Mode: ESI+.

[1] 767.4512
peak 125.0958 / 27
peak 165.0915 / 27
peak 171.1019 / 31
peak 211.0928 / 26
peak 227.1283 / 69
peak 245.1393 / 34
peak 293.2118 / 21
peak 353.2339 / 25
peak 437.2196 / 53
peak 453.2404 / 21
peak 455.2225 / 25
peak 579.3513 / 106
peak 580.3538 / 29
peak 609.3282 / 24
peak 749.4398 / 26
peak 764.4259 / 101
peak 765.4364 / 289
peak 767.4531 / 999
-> By mass alone: 171.1019 C9H15O3+. No confident formula. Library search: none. RT = 6.8 min

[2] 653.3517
peak 125.0962 / 26 <C8H13O+>
peak 147.1158 / 17
peak 153.0910 / 16 <C9H13O2+>
peak 167.1059 / 18
peak 189.1148 / 21
peak 211.0952 / 43 <C9H16NaO4+>
peak 227.1270 / 47
peak 239.1269 / 94 <C11H20NaO4+>
peak 245.1361 / 16 <C10H22NaO5+>
peak 437.2163 / 96
peak 438.2238 / 18
peak 465.2469 / 195 <C23H38NaO8+>
peak 466.2488 / 41
peak 609.3275 / 30
peak 650.3907 / 47
peak 650.4247 / 43
peak 651.3817 / 139
peak 653.3503 / 999 <C32H54NaO12+ (precursor)>
-> Ion formula probably C32H54NaO12+. (p = 0.57). RT = 7.2 min

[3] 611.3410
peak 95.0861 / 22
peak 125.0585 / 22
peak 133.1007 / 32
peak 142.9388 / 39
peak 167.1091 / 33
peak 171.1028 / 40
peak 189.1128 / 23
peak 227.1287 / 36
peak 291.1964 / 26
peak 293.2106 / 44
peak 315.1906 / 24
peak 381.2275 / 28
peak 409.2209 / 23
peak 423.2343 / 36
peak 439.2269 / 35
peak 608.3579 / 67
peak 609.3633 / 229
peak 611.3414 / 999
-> By mass alone: 133.1007 C10H13+, 95.0861 C7H11+. No confident formula. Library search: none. RT = 7.2 min

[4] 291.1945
peak 81.0726 / 68
peak 93.0695 / 82 <C7H9+>
peak 107.0499 / 52 <C7H7O+>
peak 107.0852 / 56 <C8H11+>
peak 109.1024 / 78
peak 119.0861 / 48 <C9H11+>
peak 123.0440 / 208 <C7H7O2+>
peak 131.0840 / 74
peak 141.0267 / 59
peak 145.1030 / 82
peak 149.0959 / 99 <C10H13O+>
peak 151.1096 / 88
peak 160.0778 / 51
peak 179.1077 / 53 <C11H15O2+>
peak 193.1232 / 999 <C12H17O2+ (C6H10O lost)>
peak 194.1235 / 70
peak 213.0433 / 60
peak 233.0797 / 82
-> Ion formula probably C18H27O3+. A better scan would help confirm this. (p = 0.89). RT = 7.0 min

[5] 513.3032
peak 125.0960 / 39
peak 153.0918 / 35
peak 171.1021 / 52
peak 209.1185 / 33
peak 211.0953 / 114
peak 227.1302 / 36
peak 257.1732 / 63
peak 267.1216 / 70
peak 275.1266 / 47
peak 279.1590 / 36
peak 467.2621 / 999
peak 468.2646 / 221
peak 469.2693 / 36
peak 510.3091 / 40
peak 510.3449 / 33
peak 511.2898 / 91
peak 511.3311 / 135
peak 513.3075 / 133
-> Neutral losses: C2H6O to 467.2621. By mass alone: 171.1021 C9H15O3+. Tentative formulas, best first: C25H46NaO9+ (71% of fragment height). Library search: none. RT = 6.7 min

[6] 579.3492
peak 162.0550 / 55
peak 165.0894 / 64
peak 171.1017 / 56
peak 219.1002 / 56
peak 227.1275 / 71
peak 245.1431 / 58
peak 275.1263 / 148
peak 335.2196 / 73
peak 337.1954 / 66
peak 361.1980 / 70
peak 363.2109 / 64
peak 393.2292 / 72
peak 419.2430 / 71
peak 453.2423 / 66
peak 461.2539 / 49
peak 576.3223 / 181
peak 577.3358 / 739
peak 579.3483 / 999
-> No confident formula. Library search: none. RT = 7.1 min

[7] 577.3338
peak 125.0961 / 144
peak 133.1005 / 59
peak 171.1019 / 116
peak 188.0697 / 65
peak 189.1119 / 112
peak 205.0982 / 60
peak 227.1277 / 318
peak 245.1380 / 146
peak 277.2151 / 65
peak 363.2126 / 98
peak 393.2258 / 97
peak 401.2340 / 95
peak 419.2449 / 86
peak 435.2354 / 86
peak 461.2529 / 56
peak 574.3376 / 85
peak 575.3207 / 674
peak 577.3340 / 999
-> By mass alone: 171.1019 C9H15O3+. No confident formula. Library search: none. RT = 6.7 min

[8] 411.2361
peak 95.0866 / 34 <C7H11+>
peak 107.0863 / 44 <C8H11+>
peak 109.1019 / 34 <C8H13+>
peak 119.0860 / 40 <C9H11+>
peak 121.1005 / 47 <C9H13+>
peak 125.0966 / 54 <C8H13O+>
peak 127.1120 / 56 <C8H15O+>
peak 145.1223 / 45 <C8H17O2+>
peak 159.1175 / 39 <C12H15+>
peak 201.1490 / 290 <C11H21O3+>
peak 211.0945 / 297 <C9H16NaO4+>
peak 267.1181 / 71
peak 295.1527 / 36 <C14H24NaO5+>
peak 395.2901 / 63
peak 397.3102 / 85
peak 409.2198 / 89
peak 409.2559 / 88
peak 411.2359 / 999 <C20H36NaO7+ (precursor)>
-> Ion formula probably C20H36NaO7+. RT = 6.6 min

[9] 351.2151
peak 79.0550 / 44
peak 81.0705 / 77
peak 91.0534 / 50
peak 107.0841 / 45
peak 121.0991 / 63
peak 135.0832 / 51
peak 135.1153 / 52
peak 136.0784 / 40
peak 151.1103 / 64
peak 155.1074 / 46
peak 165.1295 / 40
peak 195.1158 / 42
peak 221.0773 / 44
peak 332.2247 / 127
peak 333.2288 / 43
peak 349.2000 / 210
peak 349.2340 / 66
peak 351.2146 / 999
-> By mass alone: 155.1074 C9H15O2+, 81.0705 C6H9+, 79.0550 C6H7+. No confident formula. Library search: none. RT = 6.5 min

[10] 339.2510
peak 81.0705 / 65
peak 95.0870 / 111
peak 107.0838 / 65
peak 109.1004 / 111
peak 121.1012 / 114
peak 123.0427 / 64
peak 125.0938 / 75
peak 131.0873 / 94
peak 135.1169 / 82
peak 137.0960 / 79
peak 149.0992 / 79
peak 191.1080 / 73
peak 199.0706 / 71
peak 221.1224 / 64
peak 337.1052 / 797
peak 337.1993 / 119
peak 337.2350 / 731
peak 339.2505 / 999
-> Ion formula probably C18H36NaO4+. RT = 6.7 min

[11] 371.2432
peak 79.0556 / 123
peak 81.0699 / 193 <C6H9+>
peak 83.0862 / 334 <C6H11+>
peak 97.1015 / 948 <C7H13+>
peak 98.1049 / 104
peak 107.0855 / 360 <C8H11+>
peak 109.1012 / 369 <C8H13+>
peak 117.0698 / 75 <C9H9+>
peak 125.0962 / 999 <C8H13O+>
peak 127.1124 / 198 <C8H15O+>
peak 133.1006 / 81 <C10H13+>
peak 135.0800 / 163 <C9H11O+>
peak 153.0930 / 79
peak 171.1030 / 538
peak 173.0951 / 117
peak 189.1125 / 140 <C9H17O4+>
peak 227.1284 / 144 <C12H19O4+>
peak 371.2449 / 293 <C20H35O6+ (precursor)>
-> Ion C20H35O6+, likely [M+H]+ of C20H34O6; structure open. (p = 0.78). RT = 6.7 min

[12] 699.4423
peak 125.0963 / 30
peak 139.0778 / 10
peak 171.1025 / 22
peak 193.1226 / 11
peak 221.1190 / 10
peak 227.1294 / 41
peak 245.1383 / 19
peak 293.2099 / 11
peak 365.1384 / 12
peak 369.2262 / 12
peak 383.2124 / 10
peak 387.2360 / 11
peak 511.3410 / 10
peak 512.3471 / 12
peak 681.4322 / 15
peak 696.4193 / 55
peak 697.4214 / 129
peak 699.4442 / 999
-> Neutral losses: H2O to 681.4322. By mass alone: 171.1025 C9H15O3+, 125.0963 C8H13O+. No confident formula. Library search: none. RT = 7.2 min

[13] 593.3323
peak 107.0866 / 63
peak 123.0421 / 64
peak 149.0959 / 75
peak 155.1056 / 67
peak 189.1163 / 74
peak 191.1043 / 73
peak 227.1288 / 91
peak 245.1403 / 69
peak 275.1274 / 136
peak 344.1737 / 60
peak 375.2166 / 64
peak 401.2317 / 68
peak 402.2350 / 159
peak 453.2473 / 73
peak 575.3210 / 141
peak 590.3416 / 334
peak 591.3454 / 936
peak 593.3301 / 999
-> Neutral losses: H2O to 575.3210. No confident formula. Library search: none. RT = 6.9 min

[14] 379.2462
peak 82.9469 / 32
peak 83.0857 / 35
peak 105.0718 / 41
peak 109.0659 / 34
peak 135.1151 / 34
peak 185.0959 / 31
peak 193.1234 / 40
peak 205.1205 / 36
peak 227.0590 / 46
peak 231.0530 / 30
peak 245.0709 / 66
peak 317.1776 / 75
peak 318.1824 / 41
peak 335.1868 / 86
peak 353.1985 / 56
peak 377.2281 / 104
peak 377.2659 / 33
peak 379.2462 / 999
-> By mass alone: 83.0857 C6H11+. No confident formula. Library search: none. RT = 7.1 min

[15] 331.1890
peak 83.0865 / 43 <C6H11+>
peak 93.0698 / 66 <C7H9+>
peak 95.0858 / 72 <C7H11+>
peak 97.0691 / 42
peak 107.0863 / 58 <C8H11+>
peak 119.0489 / 53 <C8H7O+>
peak 125.0980 / 100
peak 133.1017 / 50 <C10H13+>
peak 135.1149 / 100
peak 139.0752 / 70 <C8H11O2+>
peak 147.0807 / 51 <C10H11O+>
peak 149.0591 / 71 <C9H9O2+>
peak 160.0763 / 58
peak 163.0776 / 86
peak 177.1639 / 56 <C13H21+>
peak 191.0580 / 54
peak 286.1772 / 66
peak 331.1878 / 999 <C18H28NaO4+ (precursor)>
-> Ion formula probably C18H28NaO4+. A better scan would help confirm this. (p = 0.78). RT = 7.0 min

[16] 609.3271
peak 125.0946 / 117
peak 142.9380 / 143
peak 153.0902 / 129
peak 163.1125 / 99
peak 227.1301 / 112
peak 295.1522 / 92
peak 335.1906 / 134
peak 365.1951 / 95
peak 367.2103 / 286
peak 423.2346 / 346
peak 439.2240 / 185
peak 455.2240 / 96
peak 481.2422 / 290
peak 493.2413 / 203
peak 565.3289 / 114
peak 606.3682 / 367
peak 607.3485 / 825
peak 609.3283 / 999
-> By mass alone: 163.1125 C11H15O+. No confident formula. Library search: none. RT = 7.2 min

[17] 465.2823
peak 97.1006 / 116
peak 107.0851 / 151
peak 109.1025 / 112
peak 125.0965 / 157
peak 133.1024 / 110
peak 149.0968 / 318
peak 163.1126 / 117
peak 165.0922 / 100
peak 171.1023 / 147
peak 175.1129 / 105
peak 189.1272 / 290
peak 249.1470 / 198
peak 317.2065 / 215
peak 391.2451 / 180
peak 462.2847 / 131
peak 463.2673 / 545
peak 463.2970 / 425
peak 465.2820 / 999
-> By mass alone: 171.1023 C9H15O3+, 163.1126 C11H15O+, 149.0968 C10H13O+, 125.0965 C8H13O+, 107.0851 C8H11+. No confident formula. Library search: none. RT = 7.1 min

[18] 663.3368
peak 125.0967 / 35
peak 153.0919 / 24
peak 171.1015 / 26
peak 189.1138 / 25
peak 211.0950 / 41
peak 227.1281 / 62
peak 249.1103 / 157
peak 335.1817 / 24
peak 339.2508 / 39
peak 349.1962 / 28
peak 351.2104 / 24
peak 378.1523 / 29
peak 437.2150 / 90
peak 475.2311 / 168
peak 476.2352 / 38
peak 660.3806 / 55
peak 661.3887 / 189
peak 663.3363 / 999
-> By mass alone: 153.0919 C9H13O2+, 125.0967 C8H13O+. No confident formula. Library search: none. RT = 6.8 min

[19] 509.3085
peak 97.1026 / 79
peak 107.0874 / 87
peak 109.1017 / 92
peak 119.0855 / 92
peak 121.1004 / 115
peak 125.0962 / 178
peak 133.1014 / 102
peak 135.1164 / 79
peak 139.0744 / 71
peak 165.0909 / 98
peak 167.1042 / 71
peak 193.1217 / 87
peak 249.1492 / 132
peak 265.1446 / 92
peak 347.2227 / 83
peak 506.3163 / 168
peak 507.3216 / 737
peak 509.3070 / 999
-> By mass alone: 135.1164 C10H15+, 133.1014 C10H13+, 125.0962 C8H13O+, 119.0855 C9H11+, 109.1017 C8H13+. No confident formula. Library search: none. RT = 7.1 min

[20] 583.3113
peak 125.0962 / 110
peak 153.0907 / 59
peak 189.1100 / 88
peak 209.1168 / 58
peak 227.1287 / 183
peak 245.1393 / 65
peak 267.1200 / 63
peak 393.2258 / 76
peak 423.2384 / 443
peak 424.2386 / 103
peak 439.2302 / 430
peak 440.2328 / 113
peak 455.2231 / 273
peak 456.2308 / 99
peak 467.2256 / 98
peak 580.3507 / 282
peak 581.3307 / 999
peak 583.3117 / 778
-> By mass alone: 125.0962 C8H13O+. No confident formula. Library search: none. RT = 6.7 min

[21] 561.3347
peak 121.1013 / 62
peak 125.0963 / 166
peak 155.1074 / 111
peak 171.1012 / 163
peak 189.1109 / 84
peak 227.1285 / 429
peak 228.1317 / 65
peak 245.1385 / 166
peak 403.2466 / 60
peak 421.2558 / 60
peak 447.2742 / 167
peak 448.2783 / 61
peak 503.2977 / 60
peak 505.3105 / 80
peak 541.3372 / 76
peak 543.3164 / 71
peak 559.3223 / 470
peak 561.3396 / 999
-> By mass alone: 155.1074 C9H15O2+, 125.0963 C8H13O+, 121.1013 C9H13+. No confident formula. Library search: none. RT = 6.7 min

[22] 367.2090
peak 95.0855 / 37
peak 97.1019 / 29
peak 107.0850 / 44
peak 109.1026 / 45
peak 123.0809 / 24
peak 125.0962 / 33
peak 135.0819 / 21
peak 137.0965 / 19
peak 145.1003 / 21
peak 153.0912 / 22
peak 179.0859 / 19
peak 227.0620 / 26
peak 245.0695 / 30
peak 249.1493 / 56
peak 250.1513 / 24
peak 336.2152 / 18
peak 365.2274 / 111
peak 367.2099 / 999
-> Ion formula probably C18H32NaO6+. This spectrum alone may not be enough to confirm it. RT = 6.6 min

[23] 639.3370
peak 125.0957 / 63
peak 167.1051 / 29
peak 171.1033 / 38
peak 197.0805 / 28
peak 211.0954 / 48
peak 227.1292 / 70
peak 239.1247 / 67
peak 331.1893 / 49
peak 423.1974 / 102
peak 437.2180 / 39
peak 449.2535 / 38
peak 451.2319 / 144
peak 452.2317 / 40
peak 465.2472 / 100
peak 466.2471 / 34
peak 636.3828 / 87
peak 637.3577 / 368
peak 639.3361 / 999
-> No confident formula. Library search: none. RT = 7.0 min

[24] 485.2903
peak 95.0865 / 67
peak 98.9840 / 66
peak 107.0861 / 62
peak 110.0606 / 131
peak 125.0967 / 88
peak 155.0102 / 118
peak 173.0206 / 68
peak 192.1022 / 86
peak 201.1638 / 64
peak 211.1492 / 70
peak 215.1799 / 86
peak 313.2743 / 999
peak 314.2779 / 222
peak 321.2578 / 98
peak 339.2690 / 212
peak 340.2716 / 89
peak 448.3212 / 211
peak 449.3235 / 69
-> Ion formula probably C29H41O6+. RT = 7.2 min

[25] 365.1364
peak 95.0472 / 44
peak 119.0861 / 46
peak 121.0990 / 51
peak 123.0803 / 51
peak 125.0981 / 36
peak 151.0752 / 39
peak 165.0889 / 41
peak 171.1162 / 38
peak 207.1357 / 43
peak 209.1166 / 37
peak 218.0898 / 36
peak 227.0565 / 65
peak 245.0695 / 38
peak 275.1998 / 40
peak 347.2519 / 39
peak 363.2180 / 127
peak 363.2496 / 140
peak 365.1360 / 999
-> Ion formula probably C20H22NaO5+. RT = 7.2 min

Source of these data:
Source: Homo sapiens
Mass spectrometer: maXis
Preparation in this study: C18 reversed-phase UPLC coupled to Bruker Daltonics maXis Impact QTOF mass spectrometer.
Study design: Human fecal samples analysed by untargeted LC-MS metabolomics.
Material: feces
Method: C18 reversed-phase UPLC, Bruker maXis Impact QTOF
Data set: ONR - Human- QTOF
